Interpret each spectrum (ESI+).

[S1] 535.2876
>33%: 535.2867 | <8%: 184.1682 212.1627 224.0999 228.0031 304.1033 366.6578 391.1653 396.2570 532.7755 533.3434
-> Composition C27H44NaO9+; not identified further. Another ion of the same compound would help confirm this. Retention 4.1 min.

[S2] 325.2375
>33%: 215.1792 [C16H23+] 233.1894 [C16H25O+ (loss of C3H8O3)] 323.1464 | 8-33%: 93.0699 [C7H9+] 107.0851 [C8H11+] 109.0997 117.0696 [C9H9+] 119.0862 [C9H11+] 121.1008 [C9H13+] 131.0850 [C10H11+] 133.0995 135.1167 [C10H15+] 137.1323 [C10H17+] 145.1002 [C11H13+] 147.1168 [C11H15+] 149.0926 149.1320 [C11H17+] 150.1387 151.1112 [C10H15O+] 159.1159 [C12H15+] 161.1342 173.1326 [C13H17+] 187.1457 205.1929 216.1826 234.1920 307.2247 [C19H31O3+ (loss of H2O)] 325.2383 [precursor] | <8%: 95.0858 [C7H11+] 105.0713 118.0829 122.1044 123.1179 [C9H15+] 163.1120 [C11H15O+] 177.1277 [C12H17O+] 251.1984
-> Probably MG 16:3, C19H32O4, as [M+H]+. Confidence 0.84. Retention 3.8 min.

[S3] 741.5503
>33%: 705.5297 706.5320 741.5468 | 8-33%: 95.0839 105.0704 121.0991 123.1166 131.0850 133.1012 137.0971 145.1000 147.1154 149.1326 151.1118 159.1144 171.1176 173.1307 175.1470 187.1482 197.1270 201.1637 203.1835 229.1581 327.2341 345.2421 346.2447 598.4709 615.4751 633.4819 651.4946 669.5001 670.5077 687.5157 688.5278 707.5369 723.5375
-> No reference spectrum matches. No formula scored well. Mass differences fit H2O to 723.5375, 2 H2O to 705.5297, 3 H2O to 687.5157. Fragments with one fitting formula: 171.1176 C13H15+, 149.1326 C11H17+, 137.0971 C9H13O+, 133.1012 C10H13+, 131.0850 C10H11+, 123.1166 C9H15+, 105.0704 C8H9+. Retention 4.5 min.

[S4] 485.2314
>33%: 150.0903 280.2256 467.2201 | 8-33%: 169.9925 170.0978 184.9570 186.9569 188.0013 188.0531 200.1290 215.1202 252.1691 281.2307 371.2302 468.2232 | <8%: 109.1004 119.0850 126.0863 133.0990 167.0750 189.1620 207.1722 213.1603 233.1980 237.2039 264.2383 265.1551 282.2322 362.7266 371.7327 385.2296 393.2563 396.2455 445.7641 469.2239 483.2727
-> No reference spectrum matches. No formula scored well. Mass differences fit H2O to 467.2201. Fragments with one fitting formula: 119.0850 C9H11+. Retention 3.5 min.

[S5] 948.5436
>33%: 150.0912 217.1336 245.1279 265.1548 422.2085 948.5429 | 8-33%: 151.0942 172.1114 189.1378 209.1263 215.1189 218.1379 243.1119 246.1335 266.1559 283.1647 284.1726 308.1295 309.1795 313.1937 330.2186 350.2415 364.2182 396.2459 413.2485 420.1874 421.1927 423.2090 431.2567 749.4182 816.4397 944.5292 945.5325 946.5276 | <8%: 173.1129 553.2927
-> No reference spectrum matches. No formula scored well. Fragments with one fitting formula: 172.1114 C12H14N+. Retention 3.6 min.

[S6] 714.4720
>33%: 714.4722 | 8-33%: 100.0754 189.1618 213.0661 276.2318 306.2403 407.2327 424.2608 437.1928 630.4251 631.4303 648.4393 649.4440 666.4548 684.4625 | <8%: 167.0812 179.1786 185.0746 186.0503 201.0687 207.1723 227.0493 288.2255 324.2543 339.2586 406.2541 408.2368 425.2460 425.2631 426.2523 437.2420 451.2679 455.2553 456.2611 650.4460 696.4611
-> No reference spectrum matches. Tentative formulas, best first: C38H69NO9P+, score 0.71. Top candidate: [M+H]+ of C38H68NO9P. Assuming C38H69NO9P+: fragment formulas: 696.4611 C38H67NO8P+, 684.4625 C37H67NO8P+, 649.4440 C34H66O9P+, 648.4393 C37H63NO6P+, 455.2553 C24H40O6P+, 437.2420 C24H38O5P+, 437.1928 C19H34O9P+, 425.2460 C23H38O5P+, 424.2608 C23H39NO4P+, 407.2327 C23H36O4P+, 324.2543 C19H34NO3+, 276.2318 C18H30NO+, 213.0661 C10H14O3P+, 179.1786 C13H23+, 100.0754 C5H10NO+. Mass differences fit H2O to 696.4611, CH2O to 684.4625. Retention 3.9 min.

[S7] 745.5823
>33%: 745.5831 [precursor] | 8-33%: 133.1005 [C10H13+] 135.1165 [C10H15+] 147.1164 [C11H15+] 149.1319 [C11H17+] 159.1152 161.1319 [C12H17+] 175.1466 673.5376 [C42H73O6+ (loss of H8O4)] 674.5453 [C42H74O6+•] 691.5504 [C42H75O7+ (loss of 3 H2O)] 709.5612 [C42H77O8+ (loss of 2 H2O)] 727.5709 [C42H79O9+ (loss of H2O)] 728.5734 | <8%: 95.0850 [C7H11+] 107.0840 145.1013 [C11H13+] 157.1013 [C12H13+] 171.1175 [C13H15+] 173.1307 185.1317 [C14H17+] 187.1484 [C14H19+] 189.1647 [C14H21+] 191.1431 [C13H19O+] 215.1780 [C16H23+] 350.1953 465.4062 472.2677 601.4982 619.5026 637.5214 [C35H73O9+] 638.5234 655.5269 [C42H71O5+ (loss of H10O5)] 656.5316 710.5644 715.4622
-> Ion C42H81O10+, likely [M+H]+ of C42H80O10; structure open. Confidence 0.76. Retention 3.5 min.

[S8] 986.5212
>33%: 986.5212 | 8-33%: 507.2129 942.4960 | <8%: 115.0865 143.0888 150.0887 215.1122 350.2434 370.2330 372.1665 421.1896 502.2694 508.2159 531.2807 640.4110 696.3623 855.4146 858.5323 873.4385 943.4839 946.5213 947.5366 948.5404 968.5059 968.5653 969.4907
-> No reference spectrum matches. No formula scored well. Mass differences fit NH3 to 969.4907, H2O to 968.5059. Fragments with one fitting formula: 115.0865 C5H11N2O+. Retention 3.5 min.

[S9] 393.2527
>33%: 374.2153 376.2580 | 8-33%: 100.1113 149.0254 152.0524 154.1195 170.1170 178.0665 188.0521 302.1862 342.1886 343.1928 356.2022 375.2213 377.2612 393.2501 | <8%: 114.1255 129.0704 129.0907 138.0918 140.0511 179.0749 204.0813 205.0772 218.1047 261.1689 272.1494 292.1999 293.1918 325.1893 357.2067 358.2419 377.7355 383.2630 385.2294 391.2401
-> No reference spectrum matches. No formula scored well. Fragments with one fitting formula: 129.0704 C10H9+, 100.1113 C6H14N+. Retention 3.7 min.

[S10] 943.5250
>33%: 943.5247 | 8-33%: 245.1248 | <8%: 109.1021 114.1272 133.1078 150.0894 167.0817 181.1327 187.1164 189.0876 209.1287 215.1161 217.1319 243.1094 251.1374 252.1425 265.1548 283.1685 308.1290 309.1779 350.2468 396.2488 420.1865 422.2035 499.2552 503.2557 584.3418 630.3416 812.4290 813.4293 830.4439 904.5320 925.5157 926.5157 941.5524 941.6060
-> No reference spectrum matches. No formula scored well. Mass differences fit H2O to 925.5157. Fragments with one fitting formula: 114.1272 C7H16N+, 109.1021 C8H13+. Retention 3.6 min.

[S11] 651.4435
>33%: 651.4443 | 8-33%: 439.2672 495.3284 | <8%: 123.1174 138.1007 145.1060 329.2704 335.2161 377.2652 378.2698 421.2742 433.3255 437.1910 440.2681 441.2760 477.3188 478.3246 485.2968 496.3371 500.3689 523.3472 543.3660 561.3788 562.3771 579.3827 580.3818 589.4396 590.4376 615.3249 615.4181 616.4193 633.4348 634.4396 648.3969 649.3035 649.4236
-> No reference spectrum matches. No formula scored well. Mass differences fit H2O to 633.4348. Fragments with one fitting formula: 123.1174 C9H15+. Retention 3.9 min.

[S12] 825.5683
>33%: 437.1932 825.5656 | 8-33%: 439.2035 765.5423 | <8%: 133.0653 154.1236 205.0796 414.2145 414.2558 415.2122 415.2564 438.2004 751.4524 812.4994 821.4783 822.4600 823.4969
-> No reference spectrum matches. No formula scored well. Mass differences fit C2H4O2 to 765.5423. Fragments with one fitting formula: 154.1236 C9H16NO+. Retention 3.9 min.

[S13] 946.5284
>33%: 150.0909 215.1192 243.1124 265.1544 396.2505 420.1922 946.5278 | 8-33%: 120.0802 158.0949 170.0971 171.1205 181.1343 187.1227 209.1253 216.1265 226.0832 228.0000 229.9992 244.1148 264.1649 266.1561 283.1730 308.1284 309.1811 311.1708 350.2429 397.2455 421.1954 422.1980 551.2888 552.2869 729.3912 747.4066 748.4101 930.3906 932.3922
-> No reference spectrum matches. No formula scored well. Fragments with one fitting formula: 170.0971 C12H12N+, 120.0802 C8H10N+. Possible markers: 120.0802 (phenylalanine immonium). Retention 3.5 min.

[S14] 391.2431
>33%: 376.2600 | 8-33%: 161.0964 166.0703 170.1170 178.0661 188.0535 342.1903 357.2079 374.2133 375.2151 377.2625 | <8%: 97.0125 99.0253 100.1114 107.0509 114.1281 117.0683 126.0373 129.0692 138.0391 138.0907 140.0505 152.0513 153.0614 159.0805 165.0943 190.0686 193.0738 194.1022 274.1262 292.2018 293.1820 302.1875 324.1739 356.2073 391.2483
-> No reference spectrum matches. No formula scored well. Fragments with one fitting formula: 129.0692 C10H9+, 100.1114 C6H14N+. Retention 3.7 min.

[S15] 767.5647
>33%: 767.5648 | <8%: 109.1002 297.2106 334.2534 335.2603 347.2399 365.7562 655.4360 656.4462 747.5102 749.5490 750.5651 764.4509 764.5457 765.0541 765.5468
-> Ion formula probably C42H80NaO10+. Another ion of the same compound would help confirm this. Retention 3.6 min.

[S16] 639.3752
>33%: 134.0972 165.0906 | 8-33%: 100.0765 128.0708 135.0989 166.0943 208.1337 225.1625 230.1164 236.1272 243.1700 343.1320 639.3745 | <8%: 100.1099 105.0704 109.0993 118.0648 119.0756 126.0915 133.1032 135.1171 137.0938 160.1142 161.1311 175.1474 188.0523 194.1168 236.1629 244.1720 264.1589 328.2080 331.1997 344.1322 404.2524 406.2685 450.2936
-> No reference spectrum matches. No formula scored well. Fragments with one fitting formula: 135.1171 C10H15+, 134.0972 C9H12N+, 118.0648 C8H8N+, 105.0704 C8H9+, 100.0765 C5H10NO+. Retention 4.0 min.

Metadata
Sample origin: Cyanobacteria
Mass spectrometer: maXis
Dataset: Cyanobacteria Plate 32 33 34
Accession: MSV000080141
